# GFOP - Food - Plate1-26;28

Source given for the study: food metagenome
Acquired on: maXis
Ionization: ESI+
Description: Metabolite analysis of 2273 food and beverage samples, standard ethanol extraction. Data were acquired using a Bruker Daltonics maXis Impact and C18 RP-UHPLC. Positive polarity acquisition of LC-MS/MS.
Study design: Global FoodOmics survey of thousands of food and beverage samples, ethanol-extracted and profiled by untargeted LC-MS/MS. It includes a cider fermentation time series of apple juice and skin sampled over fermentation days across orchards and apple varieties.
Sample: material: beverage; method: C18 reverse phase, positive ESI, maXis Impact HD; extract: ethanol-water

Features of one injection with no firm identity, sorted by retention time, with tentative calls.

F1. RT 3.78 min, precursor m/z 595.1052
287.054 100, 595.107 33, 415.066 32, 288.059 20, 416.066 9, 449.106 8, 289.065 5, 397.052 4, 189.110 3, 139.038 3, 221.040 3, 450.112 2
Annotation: Tentative composition C27H24NaO14+. This ion alone may not settle the call. Confidence 0.78.

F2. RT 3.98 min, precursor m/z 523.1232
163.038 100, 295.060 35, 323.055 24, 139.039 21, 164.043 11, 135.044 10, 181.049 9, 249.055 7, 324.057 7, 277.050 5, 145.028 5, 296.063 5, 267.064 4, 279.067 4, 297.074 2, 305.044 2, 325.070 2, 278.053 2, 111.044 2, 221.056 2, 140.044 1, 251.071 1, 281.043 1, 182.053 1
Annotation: Likely formula C27H22O11 ([M+H]+, ion C27H23O11+). Confidence 0.77.
Peaks:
323.055: C18H11O6+
295.060: C17H11O5+
277.050: C17H9O4+
249.055: C16H9O3+
181.049: C9H9O4+
163.038: C9H7O3+
145.028: C9H5O2+
139.039: C7H7O3+
135.044: C8H7O2+

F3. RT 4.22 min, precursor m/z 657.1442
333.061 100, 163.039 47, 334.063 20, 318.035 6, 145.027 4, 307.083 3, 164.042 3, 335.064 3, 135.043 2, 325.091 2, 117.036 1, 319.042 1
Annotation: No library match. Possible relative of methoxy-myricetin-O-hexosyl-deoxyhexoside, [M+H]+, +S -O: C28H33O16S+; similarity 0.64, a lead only. No formula scored well.

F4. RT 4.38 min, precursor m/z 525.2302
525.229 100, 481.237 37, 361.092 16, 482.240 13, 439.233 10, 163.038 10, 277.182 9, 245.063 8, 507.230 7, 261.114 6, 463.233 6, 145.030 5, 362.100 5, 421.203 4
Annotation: Tentative composition C24H38NaO11+. Confidence 0.76.
Peaks:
525.229: C24H38NaO11+ precursor
481.237: C23H38NaO9+
463.233: C23H36NaO8+
421.203: C17H34NaO10+
261.114: C15H17O4+
245.063: C8H14NaO7+
163.038: C9H7O3+

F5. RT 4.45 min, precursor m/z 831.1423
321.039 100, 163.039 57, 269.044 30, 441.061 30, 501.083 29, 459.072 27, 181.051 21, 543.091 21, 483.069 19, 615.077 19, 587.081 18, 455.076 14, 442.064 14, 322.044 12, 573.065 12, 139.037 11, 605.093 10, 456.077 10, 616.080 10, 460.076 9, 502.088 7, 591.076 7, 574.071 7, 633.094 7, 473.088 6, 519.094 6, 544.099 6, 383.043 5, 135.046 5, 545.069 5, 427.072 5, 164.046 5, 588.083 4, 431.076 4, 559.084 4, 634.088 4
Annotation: Tentative composition C40H31O20+. Confidence 0.54.
Peaks:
615.077: C31H19O14+
591.076: C29H19O14+
587.081: C30H19O13+
573.065: C29H17O13+
559.084: C29H19O12+
545.069: C28H17O12+
543.091: C29H19O11+
501.083: C27H17O10+
483.069: C27H15O9+
473.088: C26H17O9+
459.072: C25H15O9+
455.076: C26H15O8+
441.061: C25H13O8+
431.076: C24H15O8+
383.043: C12H15O14+
269.044: C15H9O5+
181.051: C9H9O4+
163.039: C9H7O3+
Structure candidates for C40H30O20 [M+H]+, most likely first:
O=C(C=Cc1cc(O)c2oc(-c3ccc(O)c(O)c3)c(C(=O)OC(C(=O)O)C(OC(=O)C=Cc3ccc(O)c(O)c3)C(=O)O)c2c1)OC(Cc1ccc(O)c(O)c1)C(=O)O, p=40%
not listed, p=60%

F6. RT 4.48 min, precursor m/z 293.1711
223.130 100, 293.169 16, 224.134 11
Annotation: Composition C15H26NaO4+; not identified further. Confidence 0.90.
Peaks:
293.169: C15H26NaO4+ precursor
223.130: C11H20NaO3+

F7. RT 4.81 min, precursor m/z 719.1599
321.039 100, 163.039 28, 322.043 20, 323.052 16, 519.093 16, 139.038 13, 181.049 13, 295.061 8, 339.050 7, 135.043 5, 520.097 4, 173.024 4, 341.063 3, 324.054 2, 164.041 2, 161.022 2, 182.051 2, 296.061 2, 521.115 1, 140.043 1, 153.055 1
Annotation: [M+H]+ of C36H30O16; a weak lead is Salvianolic acid B, O=C(C=Cc1ccc(O)c2c1C(C(=O)OC(Cc1ccc(O)c(O)c1)C(=O)O)C(c1ccc(O)c(O)c1)O2)OC(Cc1ccc(O)c(O)c1)C(=O)O or something close to it. Class: 2-arylbenzofuran flavonoids. Confidence 0.58.
Peaks:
519.093: C27H19O11+
339.050: C18H11O7+
295.061: C17H11O5+
181.049: C9H9O4+
163.039: C9H7O3+
139.038: C7H7O3+
135.043: C8H7O2+
Structure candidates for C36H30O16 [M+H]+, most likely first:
Salvianolic acid B, O=C(C=Cc1ccc(O)c2c1C(C(=O)OC(Cc1ccc(O)c(O)c1)C(=O)O)C(c1ccc(O)c(O)c1)O2)OC(Cc1ccc(O)c(O)c1)C(=O)O, p=17%
O=C(C=Cc1ccc2c(c1)OC(C(=O)OC(Cc1ccc(O)c(O)c1)C(=O)O)C(c1ccc(O)c(O)c1)O2)OC(Cc1ccc(O)c(O)c1)C(=O)O, p=10%
O=C(C=Cc1cc(O)c2c(c1)C(C(=O)OC(Cc1ccc(O)c(O)c1)C(=O)O)C(c1ccc(O)c(O)c1)O2)OC(Cc1ccc(O)c(O)c1)C(=O)O, p=7%
not listed, p=66%

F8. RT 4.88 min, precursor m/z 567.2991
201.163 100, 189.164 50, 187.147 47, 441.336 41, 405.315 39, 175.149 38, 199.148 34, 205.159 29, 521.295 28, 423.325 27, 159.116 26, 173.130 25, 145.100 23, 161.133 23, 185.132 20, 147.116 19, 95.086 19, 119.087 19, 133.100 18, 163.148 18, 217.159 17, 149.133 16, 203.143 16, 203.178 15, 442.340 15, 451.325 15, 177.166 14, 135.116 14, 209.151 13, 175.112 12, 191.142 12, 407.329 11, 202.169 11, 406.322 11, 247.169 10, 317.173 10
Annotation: Likely formula C30H46O8S ([M+H]+, ion C30H47O8S+). Confidence 0.70.
Peaks:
521.295: C29H45O6S+
451.325: C27H47O3S+
441.336: C29H45O3+
423.325: C29H43O2+
407.329: C29H43O+
406.322: C29H42O+•
405.315: C29H41O+
317.173: C19H25O4+
247.169: C16H23O2+
217.159: C15H21O+
205.159: C14H21O+
203.178: C15H23+
203.143: C14H19O+
201.163: C15H21+
199.148: C15H19+
191.142: C13H19O+
189.164: C14H21+
187.147: C14H19+
185.132: C14H17+
175.149: C13H19+
175.112: C12H15O+
163.148: C12H19+
161.133: C12H17+
159.116: C12H15+
149.133: C11H17+
147.116: C11H15+
145.100: C11H13+
135.116: C10H15+
133.100: C10H13+
95.086: C7H11+

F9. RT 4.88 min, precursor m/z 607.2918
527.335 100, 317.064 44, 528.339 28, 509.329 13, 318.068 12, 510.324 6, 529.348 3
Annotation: Tentative composition C30H48NaO9S+. Confidence 0.68.
Peaks:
527.335: C30H48NaO6+

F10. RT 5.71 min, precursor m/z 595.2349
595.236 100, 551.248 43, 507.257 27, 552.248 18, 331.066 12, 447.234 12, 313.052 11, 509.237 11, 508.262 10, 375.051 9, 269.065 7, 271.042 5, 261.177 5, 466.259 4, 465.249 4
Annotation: Tentative composition C27H40NaO13+. Confidence 0.56.
Peaks:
595.236: C27H40NaO13+ precursor
551.248: C26H40NaO11+
466.259: C25H38O8+•
465.249: C25H37O8+
375.051: C12H16NaO12+
331.066: C13H15O10+
313.052: C11H14NaO9+
271.042: C9H12NaO8+
269.065: C12H13O7+
